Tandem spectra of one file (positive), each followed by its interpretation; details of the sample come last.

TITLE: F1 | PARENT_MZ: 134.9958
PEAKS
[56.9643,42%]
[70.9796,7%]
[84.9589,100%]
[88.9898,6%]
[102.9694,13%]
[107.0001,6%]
Likely calcium adduct ion: CaC2H7O4+. (p = 0.78). RT 7.1 min.

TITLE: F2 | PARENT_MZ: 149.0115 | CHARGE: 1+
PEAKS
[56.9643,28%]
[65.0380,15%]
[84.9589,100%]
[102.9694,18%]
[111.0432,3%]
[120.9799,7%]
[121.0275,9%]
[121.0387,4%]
Likely calcium adduct ion: CaC3H9O4+. This scan alone may not settle the call. (p = 0.94). RT 7.1 min.

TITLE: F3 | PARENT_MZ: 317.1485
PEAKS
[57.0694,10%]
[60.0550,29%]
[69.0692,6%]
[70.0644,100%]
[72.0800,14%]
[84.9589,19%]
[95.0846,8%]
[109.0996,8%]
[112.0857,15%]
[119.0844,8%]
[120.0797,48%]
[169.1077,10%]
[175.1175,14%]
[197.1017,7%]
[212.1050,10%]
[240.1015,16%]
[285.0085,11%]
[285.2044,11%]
Fragments with one fitting formula: 120.0797 C8H10N+, 119.0844 C9H11+, 112.0857 C5H10N3+, 95.0846 C7H11+, 72.0800 C4H10N+, 70.0644 C4H8N+, 69.0692 C5H9+, 57.0694 C4H9+. Often a marker: 120.0797 (phenylalanine immonium), 70.0644 (proline immonium); isomers are possible. No formula scored well. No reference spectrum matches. RT 7.1 min.

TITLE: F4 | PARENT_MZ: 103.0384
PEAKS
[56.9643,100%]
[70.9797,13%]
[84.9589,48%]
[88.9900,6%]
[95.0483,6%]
Ion formula probably C4H7O3+. The call may need more than this one scan. Some main peaks are unassigned, so the spectrum may be mixed. RT 7.1 min.

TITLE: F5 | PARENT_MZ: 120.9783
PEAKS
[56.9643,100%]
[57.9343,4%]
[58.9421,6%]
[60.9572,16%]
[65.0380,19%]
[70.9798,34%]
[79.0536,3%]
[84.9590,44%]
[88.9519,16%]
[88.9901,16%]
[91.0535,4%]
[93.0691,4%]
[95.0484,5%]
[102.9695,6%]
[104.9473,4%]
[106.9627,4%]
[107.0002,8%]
Neutral losses: CH4O to 88.9519, C2H4O2 to 60.9572. No formula scored well. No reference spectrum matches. RT 7.1 min.

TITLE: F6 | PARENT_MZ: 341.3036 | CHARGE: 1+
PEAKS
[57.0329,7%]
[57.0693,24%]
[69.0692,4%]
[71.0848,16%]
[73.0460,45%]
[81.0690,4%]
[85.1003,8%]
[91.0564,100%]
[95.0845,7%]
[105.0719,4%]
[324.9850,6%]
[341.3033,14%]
Ion formula C21H41O3+; adduct and structure open. This scan alone may not settle the call. Some main peaks are unassigned, so the spectrum may be mixed. RT 7.1 min.

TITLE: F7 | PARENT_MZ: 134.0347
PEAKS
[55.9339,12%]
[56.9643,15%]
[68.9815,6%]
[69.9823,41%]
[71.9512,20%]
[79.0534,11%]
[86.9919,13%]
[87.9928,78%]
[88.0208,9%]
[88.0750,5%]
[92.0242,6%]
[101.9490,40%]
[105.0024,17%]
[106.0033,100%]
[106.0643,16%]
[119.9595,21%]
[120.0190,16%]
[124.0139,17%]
Neutral losses: C2H4 to 106.0033, C2H6O to 87.9928. Fragments with one fitting formula: 79.0534 C6H7+. No formula scored well. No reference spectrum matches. RT 7.1 min.

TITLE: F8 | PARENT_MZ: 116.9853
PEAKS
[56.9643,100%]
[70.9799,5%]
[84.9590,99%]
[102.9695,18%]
Likely inorganic or metal-containing ion. (p = 0.80). RT 7.1 min.

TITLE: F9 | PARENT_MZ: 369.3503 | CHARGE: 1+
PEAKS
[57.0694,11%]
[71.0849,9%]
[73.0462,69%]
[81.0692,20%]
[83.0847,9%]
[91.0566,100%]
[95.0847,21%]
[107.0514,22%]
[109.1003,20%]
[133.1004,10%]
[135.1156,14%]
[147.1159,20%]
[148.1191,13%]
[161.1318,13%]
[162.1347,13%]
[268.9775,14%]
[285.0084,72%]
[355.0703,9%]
Ion formula C27H45+; adduct and structure open. This scan alone may not settle the call. Some main peaks are unassigned, so the spectrum may be mixed. RT 7.1 min.

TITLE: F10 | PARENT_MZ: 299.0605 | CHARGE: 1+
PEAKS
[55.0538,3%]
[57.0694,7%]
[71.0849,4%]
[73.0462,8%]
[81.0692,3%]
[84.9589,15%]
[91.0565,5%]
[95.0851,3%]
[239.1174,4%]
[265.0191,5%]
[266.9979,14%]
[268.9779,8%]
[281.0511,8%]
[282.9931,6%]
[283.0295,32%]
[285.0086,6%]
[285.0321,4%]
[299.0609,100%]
Fragments with one fitting formula: 95.0851 C7H11+, 81.0692 C6H9+, 71.0849 C5H11+, 57.0694 C4H9+, 55.0538 C4H7+. No formula scored well. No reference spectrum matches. RT 7.1 min.

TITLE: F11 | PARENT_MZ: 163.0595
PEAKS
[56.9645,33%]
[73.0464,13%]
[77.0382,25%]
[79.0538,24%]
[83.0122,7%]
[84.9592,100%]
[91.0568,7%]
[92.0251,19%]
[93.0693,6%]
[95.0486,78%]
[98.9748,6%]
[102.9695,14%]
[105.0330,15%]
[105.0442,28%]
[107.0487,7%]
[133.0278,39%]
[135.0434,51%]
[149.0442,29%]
Ion formula probably C6H11O5+. Some main peaks are unassigned, so the spectrum may be mixed. RT 7.1 min.

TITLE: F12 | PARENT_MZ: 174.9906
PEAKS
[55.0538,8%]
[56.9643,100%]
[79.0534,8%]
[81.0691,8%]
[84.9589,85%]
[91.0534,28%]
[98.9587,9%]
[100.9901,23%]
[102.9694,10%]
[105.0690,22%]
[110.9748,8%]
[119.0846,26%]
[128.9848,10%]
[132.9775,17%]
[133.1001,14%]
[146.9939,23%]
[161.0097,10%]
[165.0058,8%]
Neutral losses: C2H2O3 to 100.9901. No formula scored well. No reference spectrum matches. RT 7.1 min.

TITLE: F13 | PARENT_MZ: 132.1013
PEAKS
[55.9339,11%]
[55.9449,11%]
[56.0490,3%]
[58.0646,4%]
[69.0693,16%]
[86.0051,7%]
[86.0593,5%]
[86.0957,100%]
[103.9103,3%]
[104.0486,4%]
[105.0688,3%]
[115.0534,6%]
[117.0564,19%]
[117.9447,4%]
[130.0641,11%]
[M+H]+ of C6H13NO2; a weak lead is Isoleucine, CCC(C)C(N)C(=O)O or something close to it. Likely class: Carboxylic acids and derivatives. (p = 0.53). RT 7.1 min.
Peak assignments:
  58.0646 C3H8N+ loss of C3H6O2
  69.0693 C5H9+ loss of CH5NO2
  86.0593 C4H8NO+ loss of C2H6O
  86.0957 C5H12N+ loss of CH2O2
Possible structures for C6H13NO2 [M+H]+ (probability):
  Isoleucine, CCC(C)C(N)C(=O)O, p=0.53
  Leucine, CC(C)CC(N)C(=O)O, p=0.05
  other, p=0.42

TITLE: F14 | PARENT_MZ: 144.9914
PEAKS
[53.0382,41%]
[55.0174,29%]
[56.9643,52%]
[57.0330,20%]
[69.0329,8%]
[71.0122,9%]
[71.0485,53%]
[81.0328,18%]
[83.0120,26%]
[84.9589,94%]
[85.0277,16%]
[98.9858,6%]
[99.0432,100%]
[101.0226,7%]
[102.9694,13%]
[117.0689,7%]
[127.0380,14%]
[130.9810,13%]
Fragments with one fitting formula: 83.0120 C4H3O2+, 71.0122 C3H3O2+. No formula scored well. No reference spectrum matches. RT 7.1 min.

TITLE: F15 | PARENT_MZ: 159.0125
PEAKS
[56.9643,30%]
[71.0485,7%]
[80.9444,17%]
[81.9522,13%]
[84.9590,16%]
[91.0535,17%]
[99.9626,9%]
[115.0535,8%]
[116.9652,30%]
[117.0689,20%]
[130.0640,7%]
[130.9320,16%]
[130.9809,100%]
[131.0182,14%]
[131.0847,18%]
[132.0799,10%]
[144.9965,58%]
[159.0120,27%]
Neutral losses: CO to 131.0182, C2H4 to 130.9809, C3H6 to 116.9652. No formula scored well. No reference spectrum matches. RT 7.1 min.

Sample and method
Organism or sample type: Homo sapiens
MS platform: Orbitrap Fusion Lumos
Extract: cold ethanol protein precipitation
Material: plasma (NIST RM 8231 suite)
Group: suite 3 material A
Method: C18 HSS T3, positive mode
Dataset: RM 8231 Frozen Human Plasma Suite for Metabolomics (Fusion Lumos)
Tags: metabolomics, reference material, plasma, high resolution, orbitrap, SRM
